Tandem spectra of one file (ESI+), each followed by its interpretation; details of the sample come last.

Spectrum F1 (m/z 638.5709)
264.2697=23  267.2674=23  283.2623=999 [C18H35O2+]  296.3300=25
310.3102=68 [C20H40NO+]  311.2931=969 [C20H39O2+]  323.3300=23  352.3916=34
371.3643=38  372.3657=55  424.4130=28  620.6356=51
Result: Tentative composition C39H76NO5+. Eluted at 61.4 min.

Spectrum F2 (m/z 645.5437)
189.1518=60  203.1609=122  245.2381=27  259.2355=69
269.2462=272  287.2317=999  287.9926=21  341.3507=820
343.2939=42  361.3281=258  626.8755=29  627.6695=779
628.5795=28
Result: Tentative composition C41H73O5+. A better scan would help confirm this. Much of the strong signal is not assigned to this ion. Eluted at 61.5 min.

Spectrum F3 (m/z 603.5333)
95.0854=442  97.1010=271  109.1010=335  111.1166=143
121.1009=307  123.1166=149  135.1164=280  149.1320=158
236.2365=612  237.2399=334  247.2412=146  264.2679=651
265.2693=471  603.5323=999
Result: Composition C39H71O4+; not identified further. A better scan would help confirm this. Eluted at 61.5 min.

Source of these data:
Sample origin: Homo sapiens
Instrument: LTQ Orbitrap Velos
Time: 12 h
Material: primary lung fibroblasts
Method: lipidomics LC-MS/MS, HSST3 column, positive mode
Treatment: mock infection (control)
Title: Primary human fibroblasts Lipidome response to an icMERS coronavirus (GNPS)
